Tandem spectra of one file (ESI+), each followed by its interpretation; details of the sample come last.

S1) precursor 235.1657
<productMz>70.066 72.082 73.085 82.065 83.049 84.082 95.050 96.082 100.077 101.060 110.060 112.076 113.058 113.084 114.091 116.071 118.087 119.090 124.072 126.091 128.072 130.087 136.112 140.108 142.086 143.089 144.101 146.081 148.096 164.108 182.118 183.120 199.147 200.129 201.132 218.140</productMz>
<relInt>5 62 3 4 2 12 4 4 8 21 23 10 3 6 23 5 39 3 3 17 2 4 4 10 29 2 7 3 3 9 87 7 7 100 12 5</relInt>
<annotation>"C4H8N+" "C4H10N+" "" "" "" "C5H10N+" "" "" "C5H10NO+" "C5H9O2+" "C6H8NO+" "C6H10NO+" "" "" "C6H12NO+" "C5H10NO2+" "C5H12NO2+" "" "" "C7H12NO+" "" "" "C9H14N+ loss of CH9NO4" "C8H14NO+ loss of C2H9NO3" "C7H12NO2+ loss of C3H11NO2" "" "C7H14NO2+ loss of C3H9NO2" "" "" "" "C10H16NO2+ loss of 2 H2O + NH3" "" "" "C10H18NO3+ loss of H2O + NH3" "" "C10H20NO4+ loss of NH3"</annotation>
ID: Likely formula C10H22N2O4 ([M+H]+, ion C10H23N2O4+). (p = 0.80). Retention time: 16 s.
Structure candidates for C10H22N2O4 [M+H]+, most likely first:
- 0.08 CC1OC(O)C(NCCCCN)C(O)C1O (in silico)
- 0.03 CC(O)C(O)C(O)C(C=O)NCCCCN (in silico)
- 0.89 none of these

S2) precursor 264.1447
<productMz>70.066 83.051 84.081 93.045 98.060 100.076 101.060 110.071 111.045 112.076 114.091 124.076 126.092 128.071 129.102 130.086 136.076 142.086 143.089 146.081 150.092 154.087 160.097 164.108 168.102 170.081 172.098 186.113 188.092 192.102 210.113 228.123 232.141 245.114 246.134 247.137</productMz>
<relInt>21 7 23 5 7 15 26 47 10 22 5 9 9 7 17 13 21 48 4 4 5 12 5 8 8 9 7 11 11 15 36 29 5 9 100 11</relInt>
<annotation>"C4H8N+" "" "C5H10N+" "" "C5H8NO+" "C5H10NO+" "C5H9O2+" "" "C6H7O2+" "C6H10NO+" "C6H12NO+" "C7H10NO+" "C7H12NO+" "C6H10NO2+" "" "C6H12NO2+" "C8H10NO+" "C7H12NO2+" "" "C6H12NO3+" "C9H12NO+" "C8H12NO2+" "C7H14NO3+" "C10H14NO+" "C9H14NO2+ loss of C2H8O4" "C8H12NO3+ loss of C3H10O3" "C8H14NO3+ loss of C3H8O3" "C9H16NO3+ loss of C2H6O3" "C8H14NO4+ loss of C3H8O2" "C11H14NO2+ loss of H8O4" "C11H16NO3+ loss of 3 H2O" "C11H18NO4+ loss of 2 H2O" "" "" "C11H20NO5+ loss of H2O" ""</annotation>
ID: Ion formula probably C11H22NO6+. (p = 0.69). Retention time: 23 s.

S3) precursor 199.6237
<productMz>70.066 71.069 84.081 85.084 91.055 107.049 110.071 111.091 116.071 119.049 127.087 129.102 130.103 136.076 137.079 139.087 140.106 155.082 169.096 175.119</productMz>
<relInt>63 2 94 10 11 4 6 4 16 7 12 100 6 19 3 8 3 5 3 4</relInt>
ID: No confident match or formula. Retention time: 24 s.

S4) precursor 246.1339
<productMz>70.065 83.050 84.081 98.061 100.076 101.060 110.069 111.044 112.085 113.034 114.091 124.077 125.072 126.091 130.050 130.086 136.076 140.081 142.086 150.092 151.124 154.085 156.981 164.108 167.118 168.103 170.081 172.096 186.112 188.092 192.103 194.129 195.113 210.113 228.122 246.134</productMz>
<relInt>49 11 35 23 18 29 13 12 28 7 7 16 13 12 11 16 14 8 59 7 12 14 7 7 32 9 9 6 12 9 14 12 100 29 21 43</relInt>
<annotation>"C4H8N+" "C5H7O+" "C5H10N+" "C5H8NO+" "C5H10NO+" "C5H9O2+" "" "C6H7O2+" "" "" "" "" "" "C7H12NO+" "C5H8NO3+" "C6H12NO2+" "C8H10NO+" "" "C7H12NO2+" "C9H12NO+ loss of C2H8O4" "" "" "" "C10H14NO+ loss of CH6O4" "" "C9H14NO2+ loss of C2H6O3" "C8H12NO3+ loss of C3H8O2" "C8H14NO3+ loss of C3H6O2" "C9H16NO3+ loss of C2H4O2" "C8H14NO4+ loss of C3H6O" "C11H14NO2+ loss of 3 H2O" "" "" "C11H16NO3+ loss of 2 H2O" "" "precursor"</annotation>
ID: The ion is C11H20NO5+. A better scan would help confirm this. (p = 0.96). Retention time: 24 s.

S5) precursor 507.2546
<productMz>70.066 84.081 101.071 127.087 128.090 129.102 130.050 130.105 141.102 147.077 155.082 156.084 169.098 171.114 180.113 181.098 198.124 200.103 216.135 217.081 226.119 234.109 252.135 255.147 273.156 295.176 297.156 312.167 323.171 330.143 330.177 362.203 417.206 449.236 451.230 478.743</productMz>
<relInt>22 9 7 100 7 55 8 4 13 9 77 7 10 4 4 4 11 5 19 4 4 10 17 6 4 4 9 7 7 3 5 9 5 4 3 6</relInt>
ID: Fragments with one fitting formula: 155.082 C7H11N2O2+, 147.077 C5H11N2O3+, 130.050 C5H8NO3+, 129.102 C6H13N2O+, 127.087 C6H11N2O+, 101.071 C4H9N2O+, 84.081 C5H10N+, 70.066 C4H8N+. Retention time: 28 s.

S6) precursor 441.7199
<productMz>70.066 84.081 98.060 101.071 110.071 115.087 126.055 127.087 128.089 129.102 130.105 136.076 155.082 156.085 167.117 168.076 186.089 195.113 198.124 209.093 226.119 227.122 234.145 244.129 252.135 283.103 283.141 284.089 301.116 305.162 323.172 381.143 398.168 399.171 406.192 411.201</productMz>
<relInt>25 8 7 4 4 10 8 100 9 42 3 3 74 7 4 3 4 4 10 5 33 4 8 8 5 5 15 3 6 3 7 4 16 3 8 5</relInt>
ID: Fragments with one fitting formula: 115.087 C5H11N2O+, 98.060 C5H8NO+, 84.081 C5H10N+, 70.066 C4H8N+. Retention time: 28 s.

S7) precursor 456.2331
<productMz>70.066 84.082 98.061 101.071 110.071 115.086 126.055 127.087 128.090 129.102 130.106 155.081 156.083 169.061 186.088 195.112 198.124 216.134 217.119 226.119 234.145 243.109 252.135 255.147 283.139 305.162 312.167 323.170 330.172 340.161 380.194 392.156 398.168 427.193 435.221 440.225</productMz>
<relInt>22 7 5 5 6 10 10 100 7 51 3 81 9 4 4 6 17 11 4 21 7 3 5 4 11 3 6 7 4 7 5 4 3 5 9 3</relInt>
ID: Fragments with one fitting formula: 115.086 C5H11N2O+, 110.071 C5H8N3+, 101.071 C4H9N2O+, 98.061 C5H8NO+, 84.082 C5H10N+, 70.066 C4H8N+. Retention time: 29 s.

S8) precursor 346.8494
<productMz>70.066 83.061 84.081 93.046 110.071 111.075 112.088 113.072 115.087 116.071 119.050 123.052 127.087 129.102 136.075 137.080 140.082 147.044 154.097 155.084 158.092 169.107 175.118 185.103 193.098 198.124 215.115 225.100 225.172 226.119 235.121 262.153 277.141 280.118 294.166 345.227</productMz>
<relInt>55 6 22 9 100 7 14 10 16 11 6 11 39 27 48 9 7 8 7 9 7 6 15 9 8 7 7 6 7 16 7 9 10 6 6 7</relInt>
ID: Fragments with one fitting formula: 140.082 C6H10N3O+, 116.071 C5H10NO2+, 115.087 C5H11N2O+, 113.072 C5H9N2O+, 110.071 C5H8N3+, 93.046 C5H5N2+, 84.081 C5H10N+, 83.061 C4H7N2+, 70.066 C4H8N+. Retention time: 29 s.

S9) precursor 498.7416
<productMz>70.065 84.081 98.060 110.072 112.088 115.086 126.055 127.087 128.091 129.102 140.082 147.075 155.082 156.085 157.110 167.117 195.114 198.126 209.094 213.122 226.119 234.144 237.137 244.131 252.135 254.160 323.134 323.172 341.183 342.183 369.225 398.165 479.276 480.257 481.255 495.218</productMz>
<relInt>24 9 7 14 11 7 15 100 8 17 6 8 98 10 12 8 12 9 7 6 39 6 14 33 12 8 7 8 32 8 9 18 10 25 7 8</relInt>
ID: Fragments with one fitting formula: 155.082 C7H11N2O2+, 140.082 C6H10N3O+, 127.087 C6H11N2O+, 98.060 C5H8NO+, 84.081 C5H10N+, 70.065 C4H8N+. Retention time: 30 s.

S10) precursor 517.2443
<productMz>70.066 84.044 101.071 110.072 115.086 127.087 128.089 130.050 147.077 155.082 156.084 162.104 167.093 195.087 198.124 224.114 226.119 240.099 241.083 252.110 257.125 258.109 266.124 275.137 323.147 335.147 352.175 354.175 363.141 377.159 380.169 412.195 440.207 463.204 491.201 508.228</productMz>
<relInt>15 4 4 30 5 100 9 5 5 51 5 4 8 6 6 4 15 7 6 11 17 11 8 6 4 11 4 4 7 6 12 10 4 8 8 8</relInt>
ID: Fragments with one fitting formula: 155.082 C7H11N2O2+, 110.072 C5H8N3+, 70.066 C4H8N+. Retention time: 31 s.

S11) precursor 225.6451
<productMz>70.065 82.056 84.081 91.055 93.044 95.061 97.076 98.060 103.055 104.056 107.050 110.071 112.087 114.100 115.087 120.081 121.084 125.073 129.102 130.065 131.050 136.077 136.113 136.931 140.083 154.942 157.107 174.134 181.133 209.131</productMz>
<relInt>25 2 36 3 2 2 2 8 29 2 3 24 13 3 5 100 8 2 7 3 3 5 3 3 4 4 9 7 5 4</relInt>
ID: Unassigned. Retention time: 32 s.

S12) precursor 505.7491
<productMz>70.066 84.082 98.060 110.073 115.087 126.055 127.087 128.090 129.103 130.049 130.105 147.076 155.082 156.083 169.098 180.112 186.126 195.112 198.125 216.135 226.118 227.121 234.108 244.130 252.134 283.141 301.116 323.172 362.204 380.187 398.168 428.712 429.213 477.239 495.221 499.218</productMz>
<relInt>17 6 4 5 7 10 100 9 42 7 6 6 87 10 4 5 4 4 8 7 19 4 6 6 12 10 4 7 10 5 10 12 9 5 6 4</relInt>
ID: Fragments with one fitting formula: 147.076 C5H11N2O3+, 129.103 C6H13N2O+, 127.087 C6H11N2O+, 126.055 C6H8NO2+, 115.087 C5H11N2O+, 84.082 C5H10N+, 70.066 C4H8N+. Retention time: 32 s.

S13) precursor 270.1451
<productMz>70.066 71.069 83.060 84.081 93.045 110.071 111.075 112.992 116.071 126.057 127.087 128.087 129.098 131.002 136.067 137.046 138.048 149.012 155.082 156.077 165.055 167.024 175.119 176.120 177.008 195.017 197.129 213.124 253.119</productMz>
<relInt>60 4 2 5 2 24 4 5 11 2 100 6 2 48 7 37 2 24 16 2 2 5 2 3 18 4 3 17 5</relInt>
<annotation>"C4H8N+" "" "" "C5H10N+" "" "C5H8N3+" "" "" "C5H10NO2+" "" "C6H11N2O+" "" "" "" "" "" "" "" "C7H11N2O2+" "" "" "" "" "" "" "" "" "C10H17N2O3+ loss of C2H3NO" "C12H17N2O4+ loss of NH3"</annotation>
ID: [M+H]+ of C12H19N3O4; probably Gly-Pro-Pro, NCC(=O)N1CCCC1C(=O)N1CCCC1C(=O)O or a near isomer. (p = 0.73). Retention time: 33 s.
Structure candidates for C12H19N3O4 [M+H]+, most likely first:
- 0.73 Gly-Pro-Pro, NCC(=O)N1CCCC1C(=O)N1CCCC1C(=O)O
- 0.27 none of these

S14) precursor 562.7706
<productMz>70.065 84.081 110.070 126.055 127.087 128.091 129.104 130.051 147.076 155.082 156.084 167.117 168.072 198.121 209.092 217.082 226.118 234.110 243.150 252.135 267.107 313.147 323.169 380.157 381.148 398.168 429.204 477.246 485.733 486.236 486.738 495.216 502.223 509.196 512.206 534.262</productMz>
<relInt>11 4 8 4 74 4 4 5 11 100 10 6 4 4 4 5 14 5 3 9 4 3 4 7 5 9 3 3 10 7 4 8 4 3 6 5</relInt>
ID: Fragments with one fitting formula: 155.082 C7H11N2O2+, 147.076 C5H11N2O3+, 70.065 C4H8N+. Retention time: 39 s.

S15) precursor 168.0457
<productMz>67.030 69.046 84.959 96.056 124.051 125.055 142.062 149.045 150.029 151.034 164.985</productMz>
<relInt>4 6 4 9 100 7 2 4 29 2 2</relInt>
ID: Fragments with one fitting formula: 96.056 C4H6N3+. Retention time: 39 s.

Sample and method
Species: Homo sapiens
Instrument: maXis
Preparation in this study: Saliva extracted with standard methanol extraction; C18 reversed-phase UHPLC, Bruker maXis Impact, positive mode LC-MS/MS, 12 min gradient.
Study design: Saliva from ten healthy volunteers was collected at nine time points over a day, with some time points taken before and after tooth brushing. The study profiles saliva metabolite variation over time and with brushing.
This injection: material: saliva; time: time point 5; extract: methanol
Study: SEED - Saliva Metabolomics
